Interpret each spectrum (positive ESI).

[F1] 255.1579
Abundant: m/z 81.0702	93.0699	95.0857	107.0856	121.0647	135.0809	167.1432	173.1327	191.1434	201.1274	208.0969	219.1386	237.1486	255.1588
Mass differences fit H2O to 237.1486, 3 H2O to 201.1274, CH2O2 + H2O to 191.1434. Small ions: 135.0809 C9H11O+, 107.0856 C8H11+, 95.0857 C7H11+, 93.0699 C7H9+, 81.0702 C6H9+. Observed at 2.7 min.

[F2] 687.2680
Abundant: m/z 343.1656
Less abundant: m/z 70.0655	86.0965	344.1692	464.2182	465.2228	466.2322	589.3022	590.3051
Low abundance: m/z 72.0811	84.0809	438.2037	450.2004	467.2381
Small ions: 86.0965 C5H12N+, 84.0809 C5H10N+, 72.0811 C4H10N+, 70.0655 C4H8N+. Observed at 2.7 min.

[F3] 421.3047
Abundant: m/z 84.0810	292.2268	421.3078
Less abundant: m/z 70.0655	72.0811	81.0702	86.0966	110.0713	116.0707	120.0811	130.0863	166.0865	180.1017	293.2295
Tentative formulas, best first: C24H41N2O4+ 0.38. Small ions: 120.0811 C8H10N+, 116.0707 C5H10NO2+, 86.0966 C5H12N+, 84.0810 C5H10N+, 81.0702 C6H9+, 72.0811 C4H10N+, 70.0655 C4H8N+. Observed at 2.7 min.

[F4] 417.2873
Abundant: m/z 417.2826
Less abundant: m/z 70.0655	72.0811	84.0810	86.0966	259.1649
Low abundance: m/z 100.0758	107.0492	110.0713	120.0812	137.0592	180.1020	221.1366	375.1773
Tentative formulas, best first: C21H42N2O4P+ 0.22. Small ions: 120.0812 C8H10N+, 86.0966 C5H12N+, 84.0810 C5H10N+, 72.0811 C4H10N+, 70.0655 C4H8N+. Observed at 2.7 min.

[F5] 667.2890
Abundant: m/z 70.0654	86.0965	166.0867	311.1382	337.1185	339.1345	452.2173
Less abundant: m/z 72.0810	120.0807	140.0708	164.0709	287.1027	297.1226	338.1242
Small ions: 120.0807 C8H10N+, 86.0965 C5H12N+, 72.0810 C4H10N+, 70.0654 C4H8N+. Observed at 2.7 min.

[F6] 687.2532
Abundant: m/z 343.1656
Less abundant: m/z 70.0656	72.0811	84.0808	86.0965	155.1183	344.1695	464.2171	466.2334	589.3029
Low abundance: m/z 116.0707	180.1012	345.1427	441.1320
Small ions: 116.0707 C5H10NO2+, 86.0965 C5H12N+, 84.0808 C5H10N+, 72.0811 C4H10N+, 70.0656 C4H8N+. Observed at 2.7 min.

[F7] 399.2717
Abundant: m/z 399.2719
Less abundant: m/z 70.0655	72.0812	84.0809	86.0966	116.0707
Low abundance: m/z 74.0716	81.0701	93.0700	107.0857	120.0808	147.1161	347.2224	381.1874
Tentative formulas, best first: C18H35N6O4+ 0.10. Small ions: 120.0808 C8H10N+, 116.0707 C5H10NO2+, 107.0857 C8H11+, 93.0700 C7H9+, 86.0966 C5H12N+, 84.0809 C5H10N+, 81.0701 C6H9+, 74.0716 C2H8N3+, 72.0812 C4H10N+, 70.0655 C4H8N+. Observed at 2.7 min.

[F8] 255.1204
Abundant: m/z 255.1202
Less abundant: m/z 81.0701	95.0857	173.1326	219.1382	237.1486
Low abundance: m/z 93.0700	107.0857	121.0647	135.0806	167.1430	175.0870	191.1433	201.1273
Small ions: 95.0857 C7H11+, 93.0700 C7H9+, 81.0701 C6H9+. Observed at 2.7 min.

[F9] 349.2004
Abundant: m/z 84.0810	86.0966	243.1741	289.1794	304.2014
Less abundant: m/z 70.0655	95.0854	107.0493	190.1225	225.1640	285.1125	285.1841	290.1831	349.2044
Mass differences fit C2H4O2 to 289.1794, CH2O2 + H2O to 285.1841. Small ions: 95.0854 C7H11+, 86.0966 C5H12N+, 84.0810 C5H10N+, 70.0655 C4H8N+. Observed at 2.7 min.

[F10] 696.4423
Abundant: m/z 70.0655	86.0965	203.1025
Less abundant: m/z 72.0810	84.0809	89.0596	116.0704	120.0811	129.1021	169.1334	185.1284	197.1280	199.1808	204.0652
Tentative composition C30H66NO16+. Likely class: Organooxygen compounds. A better scan would help confirm this. Observed at 2.7 min.
Assigned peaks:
  m/z 204.0652 C11H10NO3+
  m/z 89.0596 C4H9O2+

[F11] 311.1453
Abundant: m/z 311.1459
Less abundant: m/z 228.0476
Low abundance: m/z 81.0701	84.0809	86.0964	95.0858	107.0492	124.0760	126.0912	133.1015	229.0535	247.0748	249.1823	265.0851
Small ions: 95.0858 C7H11+, 86.0964 C5H12N+, 84.0809 C5H10N+, 81.0701 C6H9+. Observed at 2.7 min.

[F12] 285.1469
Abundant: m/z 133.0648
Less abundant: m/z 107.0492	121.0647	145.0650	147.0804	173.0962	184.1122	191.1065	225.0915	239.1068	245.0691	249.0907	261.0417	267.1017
No confident match or formula. Observed at 2.7 min.

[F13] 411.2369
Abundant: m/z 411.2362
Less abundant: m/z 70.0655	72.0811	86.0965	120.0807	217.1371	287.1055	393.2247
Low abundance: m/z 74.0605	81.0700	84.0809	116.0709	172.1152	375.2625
Mass differences fit H2O to 393.2247, HCl to 375.2625. Small ions: 120.0807 C8H10N+, 116.0709 C5H10NO2+, 86.0965 C5H12N+, 84.0809 C5H10N+, 81.0700 C6H9+, 74.0605 C3H8NO+, 72.0811 C4H10N+, 70.0655 C4H8N+. Observed at 2.7 min.

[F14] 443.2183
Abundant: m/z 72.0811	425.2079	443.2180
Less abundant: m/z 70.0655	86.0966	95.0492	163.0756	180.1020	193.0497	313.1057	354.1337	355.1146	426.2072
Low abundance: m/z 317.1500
Tentative composition C24H31N2O6+. Observed at 2.6 min.
Assigned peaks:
  m/z 443.2180 precursor
  m/z 425.2079 C24H29N2O5+ (loss of H2O)
  m/z 354.1337 C20H20NO5+ (loss of C4H11NO)
  m/z 317.1500 C17H21N2O4+ (loss of C7H10O2)
  m/z 313.1057 C18H17O5+ (loss of C6H14N2O)
  m/z 193.0497 C10H9O4+
  m/z 180.1020 C10H14NO2+
  m/z 163.0756 C10H11O2+
  m/z 95.0492 C6H7O+
  m/z 86.0966 C5H12N+
  m/z 72.0811 C4H10N+
  m/z 70.0655 C4H8N+

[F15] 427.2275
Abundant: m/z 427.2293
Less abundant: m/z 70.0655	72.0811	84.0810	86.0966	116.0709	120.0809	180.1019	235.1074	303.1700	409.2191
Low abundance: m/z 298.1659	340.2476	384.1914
Tentative composition C18H31N6O6+. The call may need more than this one scan. Observed at 2.6 min.
Assigned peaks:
  m/z 427.2293 precursor
  m/z 409.2191 C18H29N6O5+ (loss of H2O)
  m/z 235.1074 C12H15N2O3+ (loss of C6H16N4O3)
  m/z 180.1019 C10H14NO2+
  m/z 120.0809 C8H10N+
  m/z 116.0709 C5H10NO2+
  m/z 86.0966 C5H12N+
  m/z 84.0810 C5H10N+
  m/z 72.0811 C4H10N+
  m/z 70.0655 C4H8N+

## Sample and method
Organism: Mus musculus
MS platform: Q Exactive
Study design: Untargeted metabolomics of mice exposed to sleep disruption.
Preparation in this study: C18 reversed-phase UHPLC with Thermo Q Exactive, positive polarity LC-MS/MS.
Treatment: sleep disruption (group not specified)
Strain: C57BL/6N
Method: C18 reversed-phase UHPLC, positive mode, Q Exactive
Study: ONR MouseStudy
MassIVE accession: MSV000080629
